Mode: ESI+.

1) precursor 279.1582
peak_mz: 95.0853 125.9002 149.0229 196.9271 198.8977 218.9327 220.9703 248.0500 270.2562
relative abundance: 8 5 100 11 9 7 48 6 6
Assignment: C16H23O4+; most likely C16H22O4 as [M+H]+. No structure assigned. Class: Benzene and substituted derivatives. Retention 0.1 min.
Annotated peaks: 149.0229 = C8H5O3+ | 95.0853 = C7H11+
Possible structures for C16H22O4 [M+H]+ (probability): Dibutyl phthalate, CCCCOC(=O)c1ccccc1C(=O)OCCCC, p=0.30 | Diisobutyl phthalate, CC(C)COC(=O)c1ccccc1C(=O)OCC(C)C, p=0.11 | MEHP, CCCCC(CC)COC(=O)c1ccccc1C(=O)O, p=0.08 | Octyl hydrogen phthalate, CCCCCCCCOC(=O)c1ccccc1C(=O)O, p=0.05 | other, p=0.46

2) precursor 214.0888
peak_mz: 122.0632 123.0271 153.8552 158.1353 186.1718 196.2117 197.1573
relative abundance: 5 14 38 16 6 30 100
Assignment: Best ion formula, uncertain: C10H16NO2S+. This scan alone may not settle the call. Much of the strong signal is not assigned to this ion. Retention 0.2 min.

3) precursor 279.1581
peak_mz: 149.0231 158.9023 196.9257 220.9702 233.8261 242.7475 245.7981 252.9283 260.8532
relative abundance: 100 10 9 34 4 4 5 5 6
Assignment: C16H23O4+; most likely C16H22O4 as [M+H]+. No structure assigned. Class: Benzene and substituted derivatives. Retention 0.8 min.
Annotated peaks: 149.0231 = C8H5O3+
Possible structures for C16H22O4 [M+H]+ (probability): Dibutyl phthalate, CCCCOC(=O)c1ccccc1C(=O)OCCCC, p=0.30 | Diisobutyl phthalate, CC(C)COC(=O)c1ccccc1C(=O)OCC(C)C, p=0.11 | MEHP, CCCCC(CC)COC(=O)c1ccccc1C(=O)O, p=0.08 | Octyl hydrogen phthalate, CCCCCCCCOC(=O)c1ccccc1C(=O)O, p=0.05 | other, p=0.46

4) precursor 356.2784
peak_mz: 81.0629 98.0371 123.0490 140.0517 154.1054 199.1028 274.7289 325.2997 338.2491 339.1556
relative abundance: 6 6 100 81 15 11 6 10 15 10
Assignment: Best ion formula, uncertain: C20H38NO4+. This scan alone may not settle the call. Much of the strong signal is not assigned to this ion. Retention 0.9 min.

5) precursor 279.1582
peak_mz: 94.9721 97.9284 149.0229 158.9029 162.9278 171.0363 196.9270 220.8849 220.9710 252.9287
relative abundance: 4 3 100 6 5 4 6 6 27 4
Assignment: C16H23O4+; most likely C16H22O4 as [M+H]+. No structure assigned. Class: Benzene and substituted derivatives. Retention 1.2 min.
Annotated peaks: 149.0229 = C8H5O3+
Possible structures for C16H22O4 [M+H]+ (probability): Dibutyl phthalate, CCCCOC(=O)c1ccccc1C(=O)OCCCC, p=0.30 | Diisobutyl phthalate, CC(C)COC(=O)c1ccccc1C(=O)OCC(C)C, p=0.11 | MEHP, CCCCC(CC)COC(=O)c1ccccc1C(=O)O, p=0.08 | Octyl hydrogen phthalate, CCCCCCCCOC(=O)c1ccccc1C(=O)O, p=0.05 | other, p=0.46

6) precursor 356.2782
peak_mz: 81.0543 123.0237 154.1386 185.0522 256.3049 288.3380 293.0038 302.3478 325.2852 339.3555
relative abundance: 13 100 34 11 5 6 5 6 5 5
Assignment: Best ion formula, uncertain: C20H38NO4+. This scan alone may not settle the call. Retention 1.3 min.

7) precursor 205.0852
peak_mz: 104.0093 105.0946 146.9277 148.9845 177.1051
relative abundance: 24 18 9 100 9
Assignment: Reads as inorganic or metal-containing ion. This scan alone may not settle the call. Retention 1.6 min.

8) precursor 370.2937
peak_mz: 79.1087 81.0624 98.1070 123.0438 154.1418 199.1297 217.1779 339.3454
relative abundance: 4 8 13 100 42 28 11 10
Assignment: Best ion formula, uncertain: C21H40NO4+. Retention 1.7 min.
Annotated peaks: 123.0438 = C7H7O2+

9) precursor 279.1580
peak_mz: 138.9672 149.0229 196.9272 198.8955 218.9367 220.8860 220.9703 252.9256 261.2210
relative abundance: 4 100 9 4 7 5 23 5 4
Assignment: C16H23O4+; most likely C16H22O4 as [M+H]+. No structure assigned. Class: Benzene and substituted derivatives. This scan alone may not settle the call. Retention 1.8 min.
Annotated peaks: 149.0229 = C8H5O3+
Possible structures for C16H22O4 [M+H]+ (probability): Dibutyl phthalate, CCCCOC(=O)c1ccccc1C(=O)OCCCC, p=0.30 | Diisobutyl phthalate, CC(C)COC(=O)c1ccccc1C(=O)OCC(C)C, p=0.07 | MEHP, CCCCC(CC)COC(=O)c1ccccc1C(=O)O, p=0.04 | Octyl hydrogen phthalate, CCCCCCCCOC(=O)c1ccccc1C(=O)O, p=0.04 | other, p=0.55

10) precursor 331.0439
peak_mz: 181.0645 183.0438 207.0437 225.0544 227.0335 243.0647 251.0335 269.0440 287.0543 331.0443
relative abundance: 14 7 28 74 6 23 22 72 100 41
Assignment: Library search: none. Ranked ion formulas (unconfirmed): C16H11O8+ (score 0.65, explains 91%); C11H16NaO8S+ (score 0.29, explains 91%). Under C16H11O8+: fragment formulas: 287.0543 C15H11O6+, 269.0440 C15H9O5+, 243.0647 C14H11O4+, 227.0335 C13H7O4+, 225.0544 C14H9O3+, 183.0438 C12H7O2+, 181.0645 C13H9O+. Precursor loses CO2 to 287.0543. Retention 2.1 min.

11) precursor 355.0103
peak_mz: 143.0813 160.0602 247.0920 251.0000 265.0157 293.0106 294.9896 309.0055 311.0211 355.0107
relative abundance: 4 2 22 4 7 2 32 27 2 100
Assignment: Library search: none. No confident formula. Precursor loses CH2O2 to 309.0055, C2H4O2 to 294.9896. Small ions: 143.0813 C6H11N2O2+. Retention 2.2 min.

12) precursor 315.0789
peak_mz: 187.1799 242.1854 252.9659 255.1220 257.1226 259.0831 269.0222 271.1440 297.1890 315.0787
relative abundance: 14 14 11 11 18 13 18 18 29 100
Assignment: Best ion formula, uncertain: C10H16N2NaO8+. Another ion of the same compound would help confirm this. Much of the strong signal is not assigned to this ion. Retention 2.2 min.

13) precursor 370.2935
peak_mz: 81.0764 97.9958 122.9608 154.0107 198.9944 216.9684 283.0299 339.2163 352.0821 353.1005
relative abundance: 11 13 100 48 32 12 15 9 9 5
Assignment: Best ion formula, uncertain: C21H40NO4+. This scan alone may not settle the call. Much of the strong signal is not assigned to this ion. Retention 2.4 min.

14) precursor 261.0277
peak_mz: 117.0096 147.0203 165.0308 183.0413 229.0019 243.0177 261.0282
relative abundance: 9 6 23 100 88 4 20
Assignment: Reads as metal adduct ion. Retention 2.4 min.

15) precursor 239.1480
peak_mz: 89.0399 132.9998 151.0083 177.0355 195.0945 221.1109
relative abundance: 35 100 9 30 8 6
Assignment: Ion formula C10H23O6+; adduct and structure open. This scan alone may not settle the call. Much of the strong signal is not assigned to this ion. Retention 2.5 min.

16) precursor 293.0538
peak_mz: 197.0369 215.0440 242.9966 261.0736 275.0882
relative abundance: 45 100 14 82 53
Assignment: Reads as inorganic or metal-containing ion. This scan alone may not settle the call. Retention 2.5 min.

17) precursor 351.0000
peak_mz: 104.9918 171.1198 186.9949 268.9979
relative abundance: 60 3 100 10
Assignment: Likely salt cluster ion: C8H12O8Na5+. Retention 2.7 min.

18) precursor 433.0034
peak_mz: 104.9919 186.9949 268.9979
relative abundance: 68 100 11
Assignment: Likely salt cluster ion: C10H15O10Na6+. Retention 2.7 min.

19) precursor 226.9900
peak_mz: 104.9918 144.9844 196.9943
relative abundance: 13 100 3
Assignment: Reads as inorganic or metal-containing ion. Retention 2.8 min.

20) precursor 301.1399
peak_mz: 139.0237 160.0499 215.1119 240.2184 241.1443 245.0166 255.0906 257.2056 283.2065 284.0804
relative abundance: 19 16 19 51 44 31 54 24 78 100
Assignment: Best ion formula, uncertain: C16H22NaO4+. This scan alone may not settle the call. Much of the strong signal is not assigned to this ion. Retention 2.9 min.

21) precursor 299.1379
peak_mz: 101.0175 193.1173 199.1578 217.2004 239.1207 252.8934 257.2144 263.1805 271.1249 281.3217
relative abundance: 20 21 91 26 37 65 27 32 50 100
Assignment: Best ion formula, uncertain: C17H19N2O3+. This scan alone may not settle the call. Much of the strong signal is not assigned to this ion. Retention 3.0 min.

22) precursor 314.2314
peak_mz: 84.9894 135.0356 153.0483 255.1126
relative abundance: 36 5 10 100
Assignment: Best ion formula, uncertain: C17H32NO4+. This scan alone may not settle the call. Much of the strong signal is not assigned to this ion. Retention 3.2 min.

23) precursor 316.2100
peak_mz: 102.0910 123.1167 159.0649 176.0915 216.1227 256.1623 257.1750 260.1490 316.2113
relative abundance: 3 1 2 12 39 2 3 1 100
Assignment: C16H30NO5+; most likely C16H29NO5 as [M+H]+. No structure assigned. Retention 3.2 min.
Annotated peaks: 316.2113 = C16H30NO5+ (precursor) | 216.1227 = C10H18NO4+ | 176.0915 = C7H14NO4+ | 159.0649 = C7H11O4+ | 102.0910 = C5H12NO+
Possible structures for C16H29NO5 [M+H]+ (probability): COC(=O)CCC(=O)OCCN1C(C)(C)CC(O)CC1(C)C, p=0.37 | C=C(CC(=O)OC)OOCCN1C(C)(C)CC(O)CC1(C)C, p=0.17 | other, p=0.46

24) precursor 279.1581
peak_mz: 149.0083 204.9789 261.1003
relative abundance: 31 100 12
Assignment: Ion formula C16H23O4+; adduct and structure open. This scan alone may not settle the call. Much of the strong signal is not assigned to this ion. Retention 3.3 min.

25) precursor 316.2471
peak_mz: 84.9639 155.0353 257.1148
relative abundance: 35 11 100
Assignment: Ion formula C17H34NO4+; adduct and structure open. This scan alone may not settle the call. Much of the strong signal is not assigned to this ion. Retention 3.4 min.

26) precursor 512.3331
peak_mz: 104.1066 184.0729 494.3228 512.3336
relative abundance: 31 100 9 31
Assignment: Tentatively the lipid LPC 16:0;O (C24H50NO8P, [M+H]+). Retention 3.5 min.
Annotated peaks: 512.3336 = C24H51NO8P+ (precursor) | 494.3228 = C24H49NO7P+ (H2O lost) | 184.0729 = C5H15NO4P+ | 104.1066 = C5H14NO+

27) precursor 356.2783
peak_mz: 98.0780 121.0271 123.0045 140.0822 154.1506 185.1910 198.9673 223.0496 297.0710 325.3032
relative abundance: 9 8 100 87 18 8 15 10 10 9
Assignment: Best ion formula, uncertain: C20H38NO4+. This scan alone may not settle the call. Retention 3.8 min.

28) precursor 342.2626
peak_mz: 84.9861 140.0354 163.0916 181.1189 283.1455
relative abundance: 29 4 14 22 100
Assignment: Best ion formula, uncertain: C19H36NO4+. This scan alone may not settle the call. Much of the strong signal is not assigned to this ion. Retention 3.8 min.

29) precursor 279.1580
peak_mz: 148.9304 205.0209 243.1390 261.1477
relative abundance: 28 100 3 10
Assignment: Ion formula C16H23O4+; adduct and structure open. This scan alone may not settle the call. Much of the strong signal is not assigned to this ion. Retention 3.9 min.

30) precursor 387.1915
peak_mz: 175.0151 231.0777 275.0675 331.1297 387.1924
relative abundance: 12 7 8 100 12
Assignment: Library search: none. Ranked ion formulas (unconfirmed): C19H32O6P+ (score 0.22, explains 100%). Precursor loses C4H8 to 331.1297. Retention 4.0 min.

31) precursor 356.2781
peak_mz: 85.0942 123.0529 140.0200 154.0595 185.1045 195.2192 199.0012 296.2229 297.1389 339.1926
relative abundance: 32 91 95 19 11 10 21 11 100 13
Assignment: Best ion formula, uncertain: C20H38NO4+. This scan alone may not settle the call. Much of the strong signal is not assigned to this ion. Retention 4.1 min.

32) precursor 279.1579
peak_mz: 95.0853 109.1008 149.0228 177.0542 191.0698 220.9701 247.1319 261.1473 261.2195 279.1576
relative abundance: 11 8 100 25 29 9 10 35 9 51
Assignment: Tentatively Dibutyl phthalate, CCCCOC(=O)c1ccccc1C(=O)OCCCC or a related isomer (C16H22O4, [M+H]+). Class: Benzene and substituted derivatives. Retention 4.2 min.
Annotated peaks: 279.1576 = C16H23O4+ (precursor) | 261.1473 = C16H21O3+ (H2O lost) | 247.1319 = C15H19O3+ (CH4O lost) | 191.0698 = C11H11O3+ (C5H12O lost) | 177.0542 = C10H9O3+ | 149.0228 = C8H5O3+ | 109.1008 = C8H13+ | 95.0853 = C7H11+

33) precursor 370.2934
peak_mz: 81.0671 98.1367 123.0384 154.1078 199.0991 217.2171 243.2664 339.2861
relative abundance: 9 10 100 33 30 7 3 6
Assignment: Best ion formula, uncertain: C21H40NO4+. This scan alone may not settle the call. Retention 4.3 min.

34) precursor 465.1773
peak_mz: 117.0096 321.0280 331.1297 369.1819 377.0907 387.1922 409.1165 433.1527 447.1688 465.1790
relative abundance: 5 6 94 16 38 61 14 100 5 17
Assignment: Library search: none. Ranked ion formulas (unconfirmed): C20H35O8P2+ (score 0.68, explains 98%). The first would be C20H34O8P2 as [M+H]+. Under C20H35O8P2+: peaks explained: 447.1688 C20H33O7P2+, 433.1527 C19H31O7P2+, 409.1165 C16H27O8P2+, 377.0907 C15H23O7P2+, 369.1819 C19H30O5P+, 321.0280 C11H15O7P2+. Precursor loses CH4O to 433.1527, C4H8 to 409.1165. Retention 4.5 min.

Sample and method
Source: Homo sapiens
MS platform: LTQ Velos ETD
Study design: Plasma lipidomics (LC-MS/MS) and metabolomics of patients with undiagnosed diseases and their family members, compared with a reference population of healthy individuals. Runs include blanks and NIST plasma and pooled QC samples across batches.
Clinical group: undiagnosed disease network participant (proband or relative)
Material: blood plasma
Method: LC-MS/MS lipidomics, positive mode
Data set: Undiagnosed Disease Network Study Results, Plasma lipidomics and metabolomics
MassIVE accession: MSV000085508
